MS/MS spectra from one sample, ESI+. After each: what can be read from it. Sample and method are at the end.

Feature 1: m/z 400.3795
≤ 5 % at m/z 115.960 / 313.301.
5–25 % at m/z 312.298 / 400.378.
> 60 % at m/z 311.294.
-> [M]+ of C24H50NO3; a weak lead is 2-hydroxyethyl-dimethyl-(2-octadecanoyloxyethyl)azanium, CCCCCCCCCCCCCCCCCC(=O)OCC[N+](C)(C)CCO or something close to it. Retention time: 8.3 min.
Annotated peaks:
  m/z 400.378 C24H50NO3+ (precursor)
  m/z 311.294 C20H39O2+ (C4H11NO lost)
Structure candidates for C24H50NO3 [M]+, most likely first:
  2-hydroxyethyl-dimethyl-(2-octadecanoyloxyethyl)azanium, CCCCCCCCCCCCCCCCCC(=O)OCC[N+](C)(C)CCO 59%
  none of these 41%

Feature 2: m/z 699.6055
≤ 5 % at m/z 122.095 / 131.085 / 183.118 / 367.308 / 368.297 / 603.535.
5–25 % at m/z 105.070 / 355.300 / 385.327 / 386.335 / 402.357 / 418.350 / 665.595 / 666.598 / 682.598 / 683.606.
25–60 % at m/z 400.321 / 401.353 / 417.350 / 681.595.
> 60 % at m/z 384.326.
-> Precursor loses H2O to 681.595. No confident formula. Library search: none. Retention time: 9.7 min.

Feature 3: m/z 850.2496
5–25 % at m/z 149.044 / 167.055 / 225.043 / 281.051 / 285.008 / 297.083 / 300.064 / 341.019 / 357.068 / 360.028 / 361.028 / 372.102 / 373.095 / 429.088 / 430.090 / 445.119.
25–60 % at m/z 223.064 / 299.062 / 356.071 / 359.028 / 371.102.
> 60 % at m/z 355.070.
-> Reads as siloxane background ion. Retention time: 10.9 min.

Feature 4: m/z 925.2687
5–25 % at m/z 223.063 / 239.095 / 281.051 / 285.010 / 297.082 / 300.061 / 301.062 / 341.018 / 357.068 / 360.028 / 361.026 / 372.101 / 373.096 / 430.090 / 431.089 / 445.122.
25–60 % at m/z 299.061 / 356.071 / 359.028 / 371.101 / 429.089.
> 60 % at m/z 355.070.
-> Reads as siloxane background ion. Retention time: 11.4 min.

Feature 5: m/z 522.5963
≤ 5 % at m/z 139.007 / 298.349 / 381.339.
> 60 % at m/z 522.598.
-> Tentative composition C36H76N+. Retention time: 10.9 min.

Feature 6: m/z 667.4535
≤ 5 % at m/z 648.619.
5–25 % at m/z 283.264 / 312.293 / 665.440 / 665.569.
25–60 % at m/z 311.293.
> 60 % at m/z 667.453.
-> Formula candidates: C34H68O10P+ (score 0.08, explains 78%). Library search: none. Retention time: 11.6 min.

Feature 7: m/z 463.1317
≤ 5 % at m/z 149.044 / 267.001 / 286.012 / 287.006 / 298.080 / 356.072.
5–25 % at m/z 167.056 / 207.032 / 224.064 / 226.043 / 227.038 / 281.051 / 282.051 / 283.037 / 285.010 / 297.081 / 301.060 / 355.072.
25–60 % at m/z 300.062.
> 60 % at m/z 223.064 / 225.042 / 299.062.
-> No confident formula. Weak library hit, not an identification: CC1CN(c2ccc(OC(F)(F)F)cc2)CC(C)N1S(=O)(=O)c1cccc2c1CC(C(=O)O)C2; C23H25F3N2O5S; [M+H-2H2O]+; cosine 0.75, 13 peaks. Retention time: 8.3 min.

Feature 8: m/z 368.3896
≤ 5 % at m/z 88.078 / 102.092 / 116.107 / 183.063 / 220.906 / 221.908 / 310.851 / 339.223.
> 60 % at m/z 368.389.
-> Tentative composition C24H50NO+. Retention time: 10.9 min.

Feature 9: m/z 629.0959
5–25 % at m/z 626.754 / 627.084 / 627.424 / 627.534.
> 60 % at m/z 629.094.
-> Tentative composition C37H26BrO5+. Retention time: 11.1 min.

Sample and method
MS platform: maXis
Study design: Beverage samples (teas, coffees, juices, sodas, milks, beers, wines, fermented drinks) were profiled by untargeted LC-MS/MS after ethanol extraction. The study catalogues food metabolomes for a food ontology; there is no treatment design.
Run type: blank
Method: C18 UHPLC, positive mode, maXis Impact
Project: GFOP - Food - Beverage - plate28 beverage
